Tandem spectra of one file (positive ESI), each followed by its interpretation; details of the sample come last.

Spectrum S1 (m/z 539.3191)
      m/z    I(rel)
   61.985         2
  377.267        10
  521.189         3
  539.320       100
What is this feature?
Best ion formula, uncertain: C27H48NaO9+. Retention 7.2 min.
Peak formulas, by exact mass: m/z 539.320 C27H48NaO9+ precursor; m/z 377.267 C21H38NaO4+

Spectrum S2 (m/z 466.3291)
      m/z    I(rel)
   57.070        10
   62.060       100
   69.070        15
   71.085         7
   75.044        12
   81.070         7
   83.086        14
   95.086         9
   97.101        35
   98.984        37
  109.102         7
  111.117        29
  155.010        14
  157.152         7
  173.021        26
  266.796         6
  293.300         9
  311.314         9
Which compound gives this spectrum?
Likely formula C23H48NO6P ([M+H]+, ion C23H49NO6P+). Class: Glycerophospholipids. Retention 7.3 min.
Peak formulas, by exact mass: m/z 173.021 C3H10O6P+; m/z 155.010 C3H8O5P+; m/z 111.117 C8H15+; m/z 109.102 C8H13+; m/z 98.984 H4O4P+; m/z 97.101 C7H13+; m/z 95.086 C7H11+; m/z 83.086 C6H11+; m/z 81.070 C6H9+; m/z 75.044 C3H7O2+; m/z 71.085 C5H11+; m/z 69.070 C5H9+; m/z 62.060 C2H8NO+; m/z 57.070 C4H9+

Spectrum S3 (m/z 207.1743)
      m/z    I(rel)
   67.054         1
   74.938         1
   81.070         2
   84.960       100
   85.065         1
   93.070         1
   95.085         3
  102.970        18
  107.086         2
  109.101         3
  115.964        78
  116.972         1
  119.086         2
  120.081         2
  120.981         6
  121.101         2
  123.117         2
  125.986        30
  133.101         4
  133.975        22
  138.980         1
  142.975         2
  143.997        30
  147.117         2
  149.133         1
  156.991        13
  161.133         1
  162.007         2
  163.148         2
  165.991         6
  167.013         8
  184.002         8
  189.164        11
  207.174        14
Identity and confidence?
Ion formula C14H23O+; adduct and structure open. Another ion of the same compound would help confirm this. Some main peaks are unassigned, so the spectrum may be mixed. Retention 7.4 min.

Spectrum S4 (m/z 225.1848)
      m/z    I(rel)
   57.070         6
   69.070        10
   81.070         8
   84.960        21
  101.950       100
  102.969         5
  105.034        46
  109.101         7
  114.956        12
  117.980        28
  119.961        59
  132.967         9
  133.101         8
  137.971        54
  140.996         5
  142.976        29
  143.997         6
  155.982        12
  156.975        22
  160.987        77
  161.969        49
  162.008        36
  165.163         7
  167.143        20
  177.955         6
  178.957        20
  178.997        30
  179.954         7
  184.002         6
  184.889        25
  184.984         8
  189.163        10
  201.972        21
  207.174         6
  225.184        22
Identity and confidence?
Best ion formula, uncertain: C14H25O2+. Some main peaks are unassigned, so the spectrum may be mixed. Retention 7.4 min.

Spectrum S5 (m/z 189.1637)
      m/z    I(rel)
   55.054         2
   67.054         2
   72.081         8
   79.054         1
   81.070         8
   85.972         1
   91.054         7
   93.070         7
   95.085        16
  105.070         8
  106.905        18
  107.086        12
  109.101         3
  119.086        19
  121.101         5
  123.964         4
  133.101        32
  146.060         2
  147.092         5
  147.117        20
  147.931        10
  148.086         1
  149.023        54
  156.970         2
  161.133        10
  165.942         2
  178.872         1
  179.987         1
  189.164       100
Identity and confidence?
Ion formula C14H21+; adduct and structure open. Retention 7.4 min.
Ranked candidates for C14H22O [M+H-H2O]+: C=C(C)C1CCC2(C)CCC(O)C=C2C1, p=0.09; CC1(O)CCC2C=CCC3C(C21)C3(C)C (in silico), p=0.03; CC1=CC2(C=CC(C)O2)C(C(C)C)CC1, p=0.03; none of these, p=0.85
Peak formulas, by exact mass: m/z 189.164 C14H21+ precursor; m/z 161.133 C12H17+ loss of C2H4; m/z 147.117 C11H15+ loss of C3H6; m/z 133.101 C10H13+ loss of C4H8; m/z 121.101 C9H13+ loss of C5H8; m/z 119.086 C9H11+ loss of C5H10; m/z 109.101 C8H13+ loss of C6H8; m/z 107.086 C8H11+ loss of C6H10; m/z 105.070 C8H9+ loss of C6H12; m/z 95.085 C7H11+ loss of C7H10; m/z 93.070 C7H9+ loss of C7H12; m/z 91.054 C7H7+ loss of C7H14; m/z 81.070 C6H9+; m/z 67.054 C5H7+

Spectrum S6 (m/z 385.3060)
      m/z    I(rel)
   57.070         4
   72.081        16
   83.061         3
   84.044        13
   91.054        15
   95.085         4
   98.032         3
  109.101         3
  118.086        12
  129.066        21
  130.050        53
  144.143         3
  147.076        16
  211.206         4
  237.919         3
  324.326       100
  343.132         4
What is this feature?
Best ion formula, uncertain: C21H41N2O4+. Class: Carboxylic acids and derivatives. Retention 7.4 min.
Peak formulas, by exact mass: m/z 211.206 C14H27O+; m/z 147.076 C5H11N2O3+; m/z 130.050 C5H8NO3+; m/z 129.066 C5H9N2O2+; m/z 118.086 C5H12NO2+; m/z 91.054 C7H7+; m/z 84.044 C4H6NO+; m/z 72.081 C4H10N+; m/z 57.070 C4H9+

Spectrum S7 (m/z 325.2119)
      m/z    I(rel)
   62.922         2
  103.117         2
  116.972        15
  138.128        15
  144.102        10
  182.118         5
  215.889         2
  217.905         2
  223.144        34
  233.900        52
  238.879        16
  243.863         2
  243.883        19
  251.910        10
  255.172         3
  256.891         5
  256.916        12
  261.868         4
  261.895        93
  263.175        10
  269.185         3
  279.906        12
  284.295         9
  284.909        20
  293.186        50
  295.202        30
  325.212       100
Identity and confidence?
Neutral losses: CH2O to 295.202, CH4O to 293.186. By mass alone: 144.102 C7H14NO2+, 138.128 C9H16N+. No confident formula. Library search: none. Retention 7.4 min.

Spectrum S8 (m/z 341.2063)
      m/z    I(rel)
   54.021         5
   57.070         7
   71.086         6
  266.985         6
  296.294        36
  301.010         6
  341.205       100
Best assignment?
By mass alone: 71.086 C5H11+, 57.070 C4H9+. No confident formula. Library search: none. Retention 7.6 min.

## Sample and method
Organism listed for the study: Mammalia
MS platform: Q Exactive
Method: LC-MS/MS, Q Exactive, DDA
Extract: 50% methanol
Material: in vitro digested food
Study: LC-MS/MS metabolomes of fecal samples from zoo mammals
